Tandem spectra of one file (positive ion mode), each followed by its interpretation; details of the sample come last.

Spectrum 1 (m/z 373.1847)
69.0700	5 (C5H9+)
71.0492	30 (C4H7O+)
81.0335	9 (C5H5O+)
83.0855	10 (C6H11+)
97.0286	5 (C5H5O2+)
109.0284	78 (C6H5O2+)
111.0803	7 (C7H11O+)
127.0389	60 (C6H7O3+)
139.0752	5 (C8H11O2+)
143.0703	6 (C7H11O3+)
175.0966	12 (C8H15O4+)
197.0808	100 (C10H13O4+)
198.0843	6
267.1227	11 (C14H19O5+)
What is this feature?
Best ion formula, uncertain: C18H29O8+. May be an in-source fragment. Confidence 0.81. Observed at 6.2 min.

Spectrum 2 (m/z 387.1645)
71.0492	14 (C4H7O+)
81.0334	7 (C5H5O+)
97.1011	4 (C7H13+)
99.0440	6 (C5H7O2+)
109.0284	62 (C6H5O2+)
116.0707	4
125.0962	4 (C8H13O+)
127.0389	20 (C6H7O3+)
169.0494	100 (C8H9O4+)
170.0529	5
197.0808	72 (C10H13O4+)
198.0844	6
211.0601	7 (C10H11O5+)
239.0913	20 (C12H15O5+)
Annotation?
Best ion formula, uncertain: C18H27O9+. Confidence 0.66. Observed at 6.2 min.
Ranked candidates for C18H28O10 [M+H-H2O]+: CC(=O)OCC1OC(O)C(OC(=O)C(C)C)C(OC(=O)C(C)C)C1OC(C)=O (in silico) 0.04; CC(=O)OCC1OC(O)C(OC(C)=O)C(OC(=O)C(C)C)C1OC(=O)C(C)C (in silico) 0.03; CC(=O)OCC1OC(O)C(OC(=O)C(C)C)C(OC(C)=O)C1OC(=O)C(C)C (in silico) 0.03; none of these 0.90

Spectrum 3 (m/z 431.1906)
59.0494	11 (C3H7O+)
71.0492	23 (C4H7O+)
81.0335	10 (C5H5O+)
95.0855	9 (C7H11+)
98.9842	35
99.0440	9 (C5H7O2+)
109.0284	100 (C6H5O2+)
119.0854	8 (C9H11+)
125.0231	10 (C6H5O3+)
127.0390	47 (C6H7O3+)
169.0495	62 (C8H9O4+)
197.0808	99 (C10H13O4+)
213.0755	21 (C10H13O5+)
239.0911	15 (C12H15O5+)
What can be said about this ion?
Best ion formula, uncertain: C20H31O10+. Confidence 0.78. Observed at 6.2 min.

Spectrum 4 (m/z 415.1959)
71.0492	18 (C4H7O+)
83.0855	9 (C6H11+)
97.1011	21 (C7H13+)
109.0284	49 (C6H5O2+)
119.0855	48 (C9H11+)
125.0960	25 (C8H13O+)
127.0389	20 (C6H7O3+)
169.0494	37 (C8H9O4+)
189.1120	17 (C9H17O4+)
197.0808	100 (C10H13O4+)
227.1274	8 (C12H19O4+)
239.0912	9 (C12H15O5+)
267.1224	9 (C14H19O5+)
399.0987	21
Best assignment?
Best ion formula, uncertain: C20H31O9+. Confidence 0.76. Observed at 6.3 min.

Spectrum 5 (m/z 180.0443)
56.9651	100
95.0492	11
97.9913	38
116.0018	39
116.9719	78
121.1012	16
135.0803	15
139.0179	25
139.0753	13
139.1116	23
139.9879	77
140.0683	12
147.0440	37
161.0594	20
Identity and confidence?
Not annotated. Observed at 6.3 min.

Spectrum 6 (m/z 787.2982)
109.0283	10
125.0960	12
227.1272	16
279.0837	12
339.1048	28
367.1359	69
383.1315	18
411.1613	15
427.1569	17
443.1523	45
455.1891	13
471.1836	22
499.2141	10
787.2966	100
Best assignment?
Low-mass fragments fit 125.0960 C8H13O+, 109.0283 C6H5O2+. Observed at 6.3 min.

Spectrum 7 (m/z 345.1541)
67.0179	4 (C4H3O+)
71.0492	42 (C4H7O+)
81.0336	8 (C5H5O+)
97.0284	27 (C5H5O2+)
99.0441	8 (C5H7O2+)
109.0284	62 (C6H5O2+)
127.0389	100 (C6H7O3+)
128.0423	5
139.0753	14 (C8H11O2+)
163.0753	4
167.0702	19 (C9H11O3+)
169.0495	39 (C8H9O4+)
197.0808	52 (C10H13O4+)
198.0840	4
What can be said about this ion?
Best ion formula, uncertain: C16H25O8+. Confidence 0.81. Observed at 6.4 min.

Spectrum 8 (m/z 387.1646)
59.0494	8 (C3H7O+)
71.0492	13 (C4H7O+)
81.0335	7 (C5H5O+)
99.0440	6 (C5H7O2+)
109.0284	57 (C6H5O2+)
125.0961	5 (C8H13O+)
127.0389	18 (C6H7O3+)
169.0494	100 (C8H9O4+)
170.0528	6
189.1120	6 (C9H17O4+)
197.0808	75 (C10H13O4+)
198.0843	5
211.0600	15 (C10H11O5+)
239.0912	17 (C12H15O5+)
What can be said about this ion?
Best ion formula, uncertain: C18H27O9+. Confidence 0.66. Observed at 6.4 min.
Ranked candidates for C18H28O10 [M+H-H2O]+: CC(=O)OCC1OC(O)C(OC(=O)C(C)C)C(OC(=O)C(C)C)C1OC(C)=O (in silico) 0.04; CC(=O)OCC1OC(O)C(OC(C)=O)C(OC(=O)C(C)C)C1OC(=O)C(C)C (in silico) 0.03; CC(=O)OCC1OC(O)C(OC(=O)C(C)C)C(OC(C)=O)C1OC(=O)C(C)C (in silico) 0.03; none of these 0.90

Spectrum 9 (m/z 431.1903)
59.0494	10 (C3H7O+)
71.0492	24 (C4H7O+)
81.0335	11 (C5H5O+)
95.0855	8 (C7H11+)
109.0284	100 (C6H5O2+)
109.1011	7 (C8H13+)
125.0233	11 (C6H5O3+)
127.0389	48 (C6H7O3+)
167.0703	8 (C9H11O3+)
169.0495	72 (C8H9O4+)
197.0808	98 (C10H13O4+)
198.0845	8
213.0755	22 (C10H13O5+)
239.0910	12 (C12H15O5+)
What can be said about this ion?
Best ion formula, uncertain: C20H31O10+. Confidence 0.78. Observed at 6.4 min.

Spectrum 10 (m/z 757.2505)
109.0284	26 (C6H5O2+)
127.0389	7 (C6H7O3+)
169.0495	28 (C8H9O4+)
191.0315	29 (C8H8NaO4+)
197.0808	14 (C10H13O4+)
211.0600	8 (C10H11O5+)
219.0628	11 (C10H12NaO4+)
279.0841	7 (C12H16NaO6+)
371.0948	7 (C14H20NaO10+)
399.1259	9 (C16H24NaO10+)
409.1461	7 (C18H26NaO9+)
427.1577	7 (C18H28NaO10+)
697.2303	7 (C30H42NaO17+)
757.2509	100 (precursor)
What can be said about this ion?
Tentatively CC(=O)OCC1OC(OC2OC(COC(=O)C(C)C)C(OC(C)=O)C(OC(C)=O)C2OC(C)=O)C(OC(=O)C(C)C)C(OC(C)=O)C1OC(C)=O or a related isomer (C32H46O19, [M+Na]+). Confidence 0.52. Observed at 6.4 min.

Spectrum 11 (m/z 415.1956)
71.0492	19 (C4H7O+)
81.0335	4 (C5H5O+)
97.1012	10 (C7H13+)
107.0854	4
109.0284	44 (C6H5O2+)
125.0961	12 (C8H13O+)
127.0389	16 (C6H7O3+)
169.0495	45 (C8H9O4+)
189.1122	10 (C9H17O4+)
197.0808	100 (C10H13O4+)
198.0842	7
227.1272	5 (C12H19O4+)
239.0912	13 (C12H15O5+)
267.1225	9 (C14H19O5+)
What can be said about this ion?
Best ion formula, uncertain: C20H31O9+. Confidence 0.76. Observed at 6.5 min.

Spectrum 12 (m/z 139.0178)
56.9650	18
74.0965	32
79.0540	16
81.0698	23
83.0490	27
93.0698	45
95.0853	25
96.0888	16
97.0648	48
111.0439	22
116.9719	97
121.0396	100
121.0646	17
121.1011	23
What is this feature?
No confident match or formula. Observed at 6.5 min.

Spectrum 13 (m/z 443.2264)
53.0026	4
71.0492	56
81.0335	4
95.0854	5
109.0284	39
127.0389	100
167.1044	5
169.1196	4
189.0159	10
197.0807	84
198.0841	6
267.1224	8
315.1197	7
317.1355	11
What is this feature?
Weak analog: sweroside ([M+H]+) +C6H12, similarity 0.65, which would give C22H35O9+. Ranked ion formulas (unconfirmed): C21H32N4NaO5+, score 0.08. Low-mass fragments fit 127.0389 C6H7O3+, 109.0284 C6H5O2+, 71.0492 C4H7O+. Observed at 6.6 min.

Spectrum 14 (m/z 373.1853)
71.0492	37 (C4H7O+)
81.0335	7 (C5H5O+)
81.0699	4 (C6H9+)
95.0855	4 (C7H11+)
97.0285	6 (C5H5O2+)
97.1011	4 (C7H13+)
99.0440	4 (C5H7O2+)
109.0284	49 (C6H5O2+)
127.0389	84 (C6H7O3+)
167.0703	5 (C9H11O3+)
197.0808	100 (C10H13O4+)
198.0842	6
267.1223	4
285.1332	5 (C14H21O6+)
Identity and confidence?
Best ion formula, uncertain: C18H29O8+. Confidence 0.81. Observed at 6.6 min.

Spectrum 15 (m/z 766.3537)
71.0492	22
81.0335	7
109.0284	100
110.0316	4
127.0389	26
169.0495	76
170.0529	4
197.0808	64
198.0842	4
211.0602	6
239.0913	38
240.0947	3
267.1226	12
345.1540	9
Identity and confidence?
Low-mass fragments fit 169.0495 C8H9O4+, 127.0389 C6H7O3+, 109.0284 C6H5O2+, 81.0335 C5H5O+, 71.0492 C4H7O+. Observed at 6.6 min.

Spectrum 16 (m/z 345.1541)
71.0492	19 (C4H7O+)
81.0335	10 (C5H5O+)
97.0284	7 (C5H5O2+)
99.0441	6 (C5H7O2+)
105.0335	40 (C7H5O+)
106.0368	21
109.0284	100 (C6H5O2+)
127.0389	41 (C6H7O3+)
163.0752	43 (C10H11O2+)
164.0787	42
169.0494	68 (C8H9O4+)
197.0808	71 (C10H13O4+)
239.0912	10 (C12H15O5+)
267.1224	7 (C14H19O5+)
What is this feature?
Best ion formula, uncertain: C16H25O8+. Confidence 0.81. Observed at 6.7 min.

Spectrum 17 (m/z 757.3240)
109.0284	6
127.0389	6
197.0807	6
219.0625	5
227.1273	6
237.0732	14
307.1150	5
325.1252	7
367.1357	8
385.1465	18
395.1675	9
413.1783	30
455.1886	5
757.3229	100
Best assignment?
Ranked ion formulas (unconfirmed): C34H54NaO17+, score 0.09. Low-mass fragments fit 127.0389 C6H7O3+, 109.0284 C6H5O2+. Observed at 6.7 min.

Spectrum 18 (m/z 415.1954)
71.0492	18 (C4H7O+)
81.0335	6 (C5H5O+)
97.1011	3
99.0441	3
109.0284	51 (C6H5O2+)
119.0856	3
125.0961	4 (C8H13O+)
127.0389	18 (C6H7O3+)
169.0495	46 (C8H9O4+)
189.1123	3
197.0808	100 (C10H13O4+)
198.0842	7
239.0912	13 (C12H15O5+)
267.1226	9 (C14H19O5+)
Identity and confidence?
Best ion formula, uncertain: C20H31O9+. Confidence 0.76. Observed at 6.8 min.

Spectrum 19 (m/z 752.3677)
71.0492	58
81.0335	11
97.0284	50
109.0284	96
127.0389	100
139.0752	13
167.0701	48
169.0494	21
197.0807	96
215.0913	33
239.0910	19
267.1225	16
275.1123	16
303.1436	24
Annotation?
Low-mass fragments fit 169.0494 C8H9O4+, 127.0389 C6H7O3+, 109.0284 C6H5O2+, 97.0284 C5H5O2+, 81.0335 C5H5O+, 71.0492 C4H7O+. Observed at 6.9 min.

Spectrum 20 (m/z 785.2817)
109.0284	31 (C6H5O2+)
127.0389	9 (C6H7O3+)
169.0494	35 (C8H9O4+)
191.0314	27 (C8H8NaO4+)
197.0808	20 (C10H13O4+)
211.0599	10 (C10H11O5+)
219.0626	15 (C10H12NaO4+)
279.0837	9 (C12H16NaO6+)
339.1046	7 (C14H20NaO8+)
381.1151	6 (C16H22NaO9+)
399.1257	14 (C16H24NaO10+)
427.1570	12 (C18H28NaO10+)
725.2614	6 (C32H46NaO17+)
785.2825	100 (precursor)
What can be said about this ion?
Likely formula C34H50O19 ([M+Na]+, ion C34H50NaO19+). This ion alone may not settle the call. Confidence 0.84. Observed at 6.9 min.

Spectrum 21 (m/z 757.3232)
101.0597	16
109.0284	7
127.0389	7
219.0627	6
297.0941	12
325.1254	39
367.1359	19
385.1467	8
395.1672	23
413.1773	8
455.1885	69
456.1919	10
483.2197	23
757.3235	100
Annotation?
Low-mass fragments fit 127.0389 C6H7O3+, 109.0284 C6H5O2+, 101.0597 C5H9O2+. Observed at 6.9 min.

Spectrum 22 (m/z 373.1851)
57.0702	7 (C4H9+)
71.0492	88 (C4H7O+)
81.0335	8 (C5H5O+)
83.0854	5 (C6H11+)
97.0284	39 (C5H5O2+)
97.1012	7 (C7H13+)
109.0284	100 (C6H5O2+)
127.0389	70 (C6H7O3+)
139.0753	27 (C8H11O2+)
167.0702	47 (C9H11O3+)
197.0808	92 (C10H13O4+)
267.1229	7 (C14H19O5+)
283.2630	63
284.2665	17
Which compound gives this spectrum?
Best ion formula, uncertain: C18H29O8+. Confidence 0.81. Observed at 6.9 min.

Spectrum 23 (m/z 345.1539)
71.0492	51 (C4H7O+)
81.0335	9 (C5H5O+)
97.0284	79 (C5H5O2+)
99.0441	8 (C5H7O2+)
105.0335	14 (C7H5O+)
109.0284	61 (C6H5O2+)
127.0389	100 (C6H7O3+)
139.0390	10 (C7H7O3+)
139.0753	9 (C8H11O2+)
163.0753	17 (C10H11O2+)
164.0787	17
167.0702	15 (C9H11O3+)
169.0494	36 (C8H9O4+)
197.0808	70 (C10H13O4+)
Annotation?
Best ion formula, uncertain: C16H25O8+. Confidence 0.81. Observed at 6.9 min.

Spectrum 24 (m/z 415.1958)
55.0545	5 (C4H7+)
71.0492	16 (C4H7O+)
83.0855	7 (C6H11+)
97.1012	23 (C7H13+)
107.0855	6 (C8H11+)
109.0284	40 (C6H5O2+)
125.0960	30 (C8H13O+)
127.0389	14 (C6H7O3+)
169.0494	21 (C8H9O4+)
189.1121	25 (C9H17O4+)
197.0808	100 (C10H13O4+)
198.0842	7
227.1275	13 (C12H19O4+)
239.0912	17 (C12H15O5+)
What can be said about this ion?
Best ion formula, uncertain: C20H31O9+. Confidence 0.76. Observed at 7.0 min.

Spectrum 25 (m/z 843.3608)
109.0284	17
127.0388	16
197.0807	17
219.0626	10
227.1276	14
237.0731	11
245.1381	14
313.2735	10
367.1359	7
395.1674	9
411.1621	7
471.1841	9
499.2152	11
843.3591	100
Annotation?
Low-mass fragments fit 127.0388 C6H7O3+, 109.0284 C6H5O2+. Observed at 7.0 min.

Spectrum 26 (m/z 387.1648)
71.0492	15 (C4H7O+)
81.0335	7 (C5H5O+)
97.1013	3
99.0441	5 (C5H7O2+)
109.0284	59 (C6H5O2+)
127.0389	18 (C6H7O3+)
169.0495	100 (C8H9O4+)
170.0529	5
197.0808	68 (C10H13O4+)
198.0841	5
211.0600	7 (C10H11O5+)
239.0912	18 (C12H15O5+)
267.1228	4
Annotation?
Best ion formula, uncertain: C18H27O9+. Confidence 0.66. Observed at 7.0 min.
Ranked candidates for C18H28O10 [M+H-H2O]+: CC(=O)OCC1OC(O)C(OC(=O)C(C)C)C(OC(=O)C(C)C)C1OC(C)=O (in silico) 0.04; CC(=O)OCC1OC(O)C(OC(C)=O)C(OC(=O)C(C)C)C1OC(=O)C(C)C (in silico) 0.03; CC(=O)OCC1OC(O)C(OC(=O)C(C)C)C(OC(C)=O)C1OC(=O)C(C)C (in silico) 0.03; none of these 0.90

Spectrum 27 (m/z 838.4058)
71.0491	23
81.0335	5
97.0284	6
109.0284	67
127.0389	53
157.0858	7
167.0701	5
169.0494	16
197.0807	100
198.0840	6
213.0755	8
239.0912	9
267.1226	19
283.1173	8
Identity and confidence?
Low-mass fragments fit 169.0494 C8H9O4+, 157.0858 C8H13O3+, 127.0389 C6H7O3+, 109.0284 C6H5O2+, 97.0284 C5H5O2+, 71.0491 C4H7O+. Observed at 7.0 min.

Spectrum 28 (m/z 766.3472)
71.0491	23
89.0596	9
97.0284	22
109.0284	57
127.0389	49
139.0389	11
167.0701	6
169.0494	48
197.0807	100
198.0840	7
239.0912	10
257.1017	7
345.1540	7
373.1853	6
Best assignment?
Low-mass fragments fit 169.0494 C8H9O4+, 139.0389 C7H7O3+, 127.0389 C6H7O3+, 109.0284 C6H5O2+, 97.0284 C5H5O2+, 89.0596 C4H9O2+, 71.0491 C4H7O+. Observed at 7.0 min.

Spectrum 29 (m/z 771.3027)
109.0283	8 (C6H5O2+)
197.0807	7 (C10H13O4+)
219.0626	10 (C10H12NaO4+)
279.0837	10 (C12H16NaO6+)
307.1150	19 (C14H20NaO6+)
339.1046	27 (C14H20NaO8+)
367.1358	63 (C16H24NaO8+)
368.1394	6
395.1671	68 (C18H28NaO8+)
396.1706	9
399.1256	28 (C16H24NaO10+)
427.1569	34 (C18H28NaO10+)
455.1884	24 (C20H32NaO10+)
771.3016	100 (precursor)
What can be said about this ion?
Likely formula C34H52O18 ([M+Na]+, ion C34H52NaO18+). This scan alone may not settle the call. Confidence 0.72. Observed at 7.0 min.

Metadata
Source given for the study: built environment
Mass spectrometer: Q Exactive
Material: metal surface swab
Method: C18 positive ESI Q Exactive Plus
Setting: office building
Extract: 50% ethanol
Surface location: flag
Data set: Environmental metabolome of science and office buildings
